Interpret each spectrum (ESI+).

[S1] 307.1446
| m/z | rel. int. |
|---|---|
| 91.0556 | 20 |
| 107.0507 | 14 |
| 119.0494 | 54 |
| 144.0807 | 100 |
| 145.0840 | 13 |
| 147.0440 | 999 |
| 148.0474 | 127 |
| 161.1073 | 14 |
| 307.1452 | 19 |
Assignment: Fragments: 147.0440 C9H7O2+, 144.0807 C10H10N+. Tentatively O=C(C=Cc1ccc(O)cc1)NCCc1c[nH]c2ccccc12 (C19H18N2O2, [M+H]+). Likely class: Indoles and derivatives. Confidence 0.57. Retention time: 228 s.
Chance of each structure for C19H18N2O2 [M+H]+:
  O=C(C=Cc1ccc(O)cc1)NCCc1c[nH]c2ccccc12 0.57
  O=C(C=Cc1ccc(O)cc1)NCCc1cc2ccccc2[nH]1 0.03
  none of these 0.40

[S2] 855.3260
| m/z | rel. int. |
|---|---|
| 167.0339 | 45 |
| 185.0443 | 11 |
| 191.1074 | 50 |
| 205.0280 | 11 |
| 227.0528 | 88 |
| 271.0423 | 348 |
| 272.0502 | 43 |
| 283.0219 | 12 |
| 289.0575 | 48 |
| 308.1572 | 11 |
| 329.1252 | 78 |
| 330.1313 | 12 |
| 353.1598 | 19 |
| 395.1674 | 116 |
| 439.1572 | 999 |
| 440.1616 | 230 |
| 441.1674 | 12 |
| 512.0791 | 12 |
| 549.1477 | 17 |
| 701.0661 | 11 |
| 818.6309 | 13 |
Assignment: Assigned ions: 439.1572 C19H28NaO10+, 395.1674 C18H28NaO8+, 329.1252 C15H21O8+, 271.0423 C9H12NaO8+, 227.0528 C8H12NaO6+, 191.1074 C12H15O2+. Best ion formula, uncertain: C38H56NaO20+. Confidence 0.53. Retention time: 230 s.

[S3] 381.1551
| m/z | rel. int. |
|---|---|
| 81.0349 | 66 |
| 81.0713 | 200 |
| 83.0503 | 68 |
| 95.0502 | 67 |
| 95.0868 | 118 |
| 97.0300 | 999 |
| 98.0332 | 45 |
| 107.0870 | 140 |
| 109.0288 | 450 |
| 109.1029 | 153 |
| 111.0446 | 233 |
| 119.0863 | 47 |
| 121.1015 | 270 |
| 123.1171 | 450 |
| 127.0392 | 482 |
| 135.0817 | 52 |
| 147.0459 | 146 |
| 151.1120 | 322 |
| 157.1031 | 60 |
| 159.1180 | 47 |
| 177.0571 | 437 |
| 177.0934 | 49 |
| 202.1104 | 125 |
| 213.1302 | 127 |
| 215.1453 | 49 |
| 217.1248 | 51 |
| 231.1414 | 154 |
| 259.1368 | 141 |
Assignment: Best ion formula, uncertain: C19H25O8+. Retention time: 230 s.

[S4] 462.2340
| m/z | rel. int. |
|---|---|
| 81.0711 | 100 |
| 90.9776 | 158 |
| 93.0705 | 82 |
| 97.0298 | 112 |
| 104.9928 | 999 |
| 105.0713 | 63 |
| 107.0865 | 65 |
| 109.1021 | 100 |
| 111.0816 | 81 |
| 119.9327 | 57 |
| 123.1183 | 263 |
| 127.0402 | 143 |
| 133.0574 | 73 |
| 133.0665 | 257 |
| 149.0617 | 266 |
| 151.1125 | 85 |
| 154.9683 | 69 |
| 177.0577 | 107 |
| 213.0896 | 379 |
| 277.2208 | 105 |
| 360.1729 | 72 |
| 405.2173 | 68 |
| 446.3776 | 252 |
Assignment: Fragments with one fitting formula: 151.1125 C10H15O+, 109.1021 C8H13+, 107.0865 C8H11+, 93.0705 C7H9+. Retention time: 231 s.

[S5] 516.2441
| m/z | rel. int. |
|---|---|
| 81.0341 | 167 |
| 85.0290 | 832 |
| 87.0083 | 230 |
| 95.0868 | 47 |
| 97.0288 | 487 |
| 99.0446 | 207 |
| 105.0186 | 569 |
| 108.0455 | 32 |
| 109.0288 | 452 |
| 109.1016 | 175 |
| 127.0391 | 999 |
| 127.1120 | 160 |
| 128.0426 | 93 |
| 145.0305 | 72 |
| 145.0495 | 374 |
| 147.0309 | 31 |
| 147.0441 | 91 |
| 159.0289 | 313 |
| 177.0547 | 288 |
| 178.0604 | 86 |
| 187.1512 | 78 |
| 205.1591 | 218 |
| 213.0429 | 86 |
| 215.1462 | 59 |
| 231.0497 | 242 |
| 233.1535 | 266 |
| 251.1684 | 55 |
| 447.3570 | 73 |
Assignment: Main product ions: 145.0495 C6H9O4+, 127.0391 C6H7O3+, 109.0288 C6H5O2+, 105.0186 C3H5O4+, 97.0288 C5H5O2+, 85.0290 C4H5O2+. C24H38NO11+; most likely C24H34O11 as [M+NH4]+. No structure assigned. Confidence 0.77. Retention time: 232 s.

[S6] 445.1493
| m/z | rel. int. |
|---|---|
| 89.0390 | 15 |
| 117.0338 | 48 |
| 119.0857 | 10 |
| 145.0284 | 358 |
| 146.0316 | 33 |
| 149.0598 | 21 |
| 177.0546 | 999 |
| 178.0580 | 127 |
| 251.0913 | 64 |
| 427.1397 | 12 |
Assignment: Assigned ions: 251.0913 C13H15O5+, 177.0546 C10H9O3+, 145.0284 C9H5O2+. Tentatively Diferuloyl glycerol, COc1cc(C=CC(=O)OCC(O)COC(=O)C=Cc2ccc(O)c(OC)c2)ccc1O (C23H24O9, [M+H]+). Confidence 0.61. Retention time: 232 s.
Chance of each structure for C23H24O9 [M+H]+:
  Diferuloyl glycerol, COc1cc(C=CC(=O)OCC(O)COC(=O)C=Cc2ccc(O)c(OC)c2)ccc1O 0.61
  1,2-diferuloyl-glycerol, COc1cc(C=CC(=O)OCC(CO)OC(=O)C=Cc2ccc(O)c(OC)c2)ccc1O 0.26
  none of these 0.13

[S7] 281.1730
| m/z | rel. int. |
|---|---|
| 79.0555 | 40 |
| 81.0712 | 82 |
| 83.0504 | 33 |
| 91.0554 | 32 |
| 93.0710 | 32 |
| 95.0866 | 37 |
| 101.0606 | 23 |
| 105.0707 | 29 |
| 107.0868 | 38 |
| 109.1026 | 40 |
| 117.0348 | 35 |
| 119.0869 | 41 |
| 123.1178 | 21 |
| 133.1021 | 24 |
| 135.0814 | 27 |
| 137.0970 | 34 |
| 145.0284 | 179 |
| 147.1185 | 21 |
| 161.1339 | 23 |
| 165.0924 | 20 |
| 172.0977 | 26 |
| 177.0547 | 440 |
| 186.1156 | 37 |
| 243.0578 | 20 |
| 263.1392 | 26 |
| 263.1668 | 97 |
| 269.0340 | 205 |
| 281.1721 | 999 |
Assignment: Best ion formula, uncertain: C14H26NaO4+. The call may need more than this one scan. Retention time: 234 s.

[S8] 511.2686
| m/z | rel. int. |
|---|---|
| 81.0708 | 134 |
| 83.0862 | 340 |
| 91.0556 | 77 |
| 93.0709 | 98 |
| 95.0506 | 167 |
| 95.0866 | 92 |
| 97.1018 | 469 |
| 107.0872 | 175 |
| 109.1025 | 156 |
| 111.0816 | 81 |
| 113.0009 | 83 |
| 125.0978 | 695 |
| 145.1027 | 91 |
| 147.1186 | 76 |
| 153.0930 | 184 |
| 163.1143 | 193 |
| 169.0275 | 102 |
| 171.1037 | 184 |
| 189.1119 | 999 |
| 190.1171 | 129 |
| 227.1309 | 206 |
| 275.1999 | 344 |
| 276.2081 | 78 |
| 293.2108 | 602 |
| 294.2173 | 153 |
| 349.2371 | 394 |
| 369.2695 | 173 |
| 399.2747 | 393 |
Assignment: Fragments with one fitting formula: 97.1018 C7H13+, 83.0862 C6H11+. Retention time: 235 s.

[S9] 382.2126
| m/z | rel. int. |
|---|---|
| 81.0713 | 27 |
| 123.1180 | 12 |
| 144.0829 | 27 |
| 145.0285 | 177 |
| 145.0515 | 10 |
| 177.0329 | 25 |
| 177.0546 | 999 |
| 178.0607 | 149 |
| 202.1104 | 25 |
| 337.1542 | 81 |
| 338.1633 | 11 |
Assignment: Peaks explained: 177.0546 C10H9O3+, 145.0285 C9H5O2+. C22H28N3O3+; most likely C22H24N2O3 as [M+NH4]+. No structure assigned. Confidence 0.72. Retention time: 237 s.
Chance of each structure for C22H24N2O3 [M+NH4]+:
  COc1cc(C=CC(=O)NCCCCc2c[nH]c3ccccc23)ccc1O (in silico) 0.07
  CCOc1ccc(C=CC(=O)NCCc2c[nH]c3ccccc23)cc1OC 0.05
  none of these 0.88

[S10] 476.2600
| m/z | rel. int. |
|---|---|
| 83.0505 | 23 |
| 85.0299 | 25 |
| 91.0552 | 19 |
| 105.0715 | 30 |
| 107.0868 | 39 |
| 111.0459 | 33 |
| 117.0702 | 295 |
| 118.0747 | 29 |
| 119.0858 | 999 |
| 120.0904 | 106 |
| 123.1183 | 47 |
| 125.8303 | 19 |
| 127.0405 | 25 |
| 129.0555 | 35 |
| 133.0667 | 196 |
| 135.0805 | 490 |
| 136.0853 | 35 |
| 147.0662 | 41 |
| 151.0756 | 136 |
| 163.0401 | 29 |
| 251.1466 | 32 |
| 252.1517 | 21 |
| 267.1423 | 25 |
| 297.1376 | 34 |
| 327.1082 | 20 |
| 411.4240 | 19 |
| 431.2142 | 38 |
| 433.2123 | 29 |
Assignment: Fragments with one fitting formula: 119.0858 C9H11+, 117.0702 C9H9+. Retention time: 241 s.

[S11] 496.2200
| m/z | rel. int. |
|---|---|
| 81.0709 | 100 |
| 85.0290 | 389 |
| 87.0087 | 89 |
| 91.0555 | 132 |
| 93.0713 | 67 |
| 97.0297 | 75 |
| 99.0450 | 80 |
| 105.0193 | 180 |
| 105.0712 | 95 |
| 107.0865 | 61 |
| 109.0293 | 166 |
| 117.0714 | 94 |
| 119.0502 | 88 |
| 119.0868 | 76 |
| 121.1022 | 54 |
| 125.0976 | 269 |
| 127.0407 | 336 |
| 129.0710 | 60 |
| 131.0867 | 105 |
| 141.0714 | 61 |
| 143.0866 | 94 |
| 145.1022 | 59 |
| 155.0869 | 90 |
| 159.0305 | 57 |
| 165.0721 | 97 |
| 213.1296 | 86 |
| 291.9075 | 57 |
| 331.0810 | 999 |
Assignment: Fragments with one fitting formula: 145.1022 C11H13+, 121.1022 C9H13+, 109.0293 C6H5O2+, 107.0865 C8H11+, 99.0450 C5H7O2+, 85.0290 C4H5O2+. Retention time: 241 s.

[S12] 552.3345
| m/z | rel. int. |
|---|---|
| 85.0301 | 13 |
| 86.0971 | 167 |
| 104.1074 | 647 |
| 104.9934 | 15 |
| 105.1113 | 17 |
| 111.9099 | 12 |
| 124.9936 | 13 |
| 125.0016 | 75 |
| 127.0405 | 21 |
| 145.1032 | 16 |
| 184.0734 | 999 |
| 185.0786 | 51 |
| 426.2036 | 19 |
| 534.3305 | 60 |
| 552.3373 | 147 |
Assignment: Fragments with one fitting formula: 104.1074 C5H14NO+, 86.0971 C5H12N+. Possible markers: 104.1074 (choline). Retention time: 242 s.

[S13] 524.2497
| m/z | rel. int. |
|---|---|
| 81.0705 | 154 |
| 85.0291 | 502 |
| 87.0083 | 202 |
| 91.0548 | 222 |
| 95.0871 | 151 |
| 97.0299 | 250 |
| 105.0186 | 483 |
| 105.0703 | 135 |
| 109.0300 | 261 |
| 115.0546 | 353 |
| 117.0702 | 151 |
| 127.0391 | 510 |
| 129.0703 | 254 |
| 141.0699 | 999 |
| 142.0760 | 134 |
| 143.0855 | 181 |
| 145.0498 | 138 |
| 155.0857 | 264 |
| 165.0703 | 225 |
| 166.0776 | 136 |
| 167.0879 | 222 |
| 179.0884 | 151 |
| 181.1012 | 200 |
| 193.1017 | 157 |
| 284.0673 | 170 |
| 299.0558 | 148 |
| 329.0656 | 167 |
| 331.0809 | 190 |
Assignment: Fragments: 141.0699 C11H9+, 127.0391 C6H7O3+, 85.0291 C4H5O2+. Best ion formula, uncertain: C26H38NO10+. Confidence 0.82. Retention time: 242 s.

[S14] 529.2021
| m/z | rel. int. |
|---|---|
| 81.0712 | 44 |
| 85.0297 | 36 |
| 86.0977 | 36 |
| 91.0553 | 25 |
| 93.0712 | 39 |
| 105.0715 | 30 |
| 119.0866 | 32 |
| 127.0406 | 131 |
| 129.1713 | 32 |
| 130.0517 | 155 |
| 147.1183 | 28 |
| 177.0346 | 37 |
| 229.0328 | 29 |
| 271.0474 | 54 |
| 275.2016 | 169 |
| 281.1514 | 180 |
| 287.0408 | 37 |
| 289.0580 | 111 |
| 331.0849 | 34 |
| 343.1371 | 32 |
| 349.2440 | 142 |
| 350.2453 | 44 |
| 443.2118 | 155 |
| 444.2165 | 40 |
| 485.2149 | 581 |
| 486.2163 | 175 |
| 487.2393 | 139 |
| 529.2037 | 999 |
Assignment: Best ion formula, uncertain: C26H34NaO10+. Another ion of the same compound would help confirm this. Retention time: 242 s.

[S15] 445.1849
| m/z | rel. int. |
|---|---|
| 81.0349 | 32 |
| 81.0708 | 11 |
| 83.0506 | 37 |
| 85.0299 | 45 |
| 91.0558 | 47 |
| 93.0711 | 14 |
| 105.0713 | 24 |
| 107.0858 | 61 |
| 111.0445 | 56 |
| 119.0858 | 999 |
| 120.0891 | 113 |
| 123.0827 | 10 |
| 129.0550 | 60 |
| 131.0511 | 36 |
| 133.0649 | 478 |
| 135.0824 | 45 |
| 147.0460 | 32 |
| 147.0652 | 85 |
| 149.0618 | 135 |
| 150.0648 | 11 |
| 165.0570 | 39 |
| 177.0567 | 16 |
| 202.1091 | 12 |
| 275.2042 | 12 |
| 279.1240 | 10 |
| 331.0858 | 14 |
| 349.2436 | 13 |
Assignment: Fragments with one fitting formula: 129.0550 C6H9O3+, 119.0858 C9H11+, 111.0445 C6H7O2+, 107.0858 C8H11+. Retention time: 243 s.

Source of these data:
Source: Zea mays
Mass spectrometer: Q-Exactive
This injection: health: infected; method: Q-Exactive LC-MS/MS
Project: 3D-Maize I
Keywords: Maize, Metabolomics, LC-MS/MS
MassIVE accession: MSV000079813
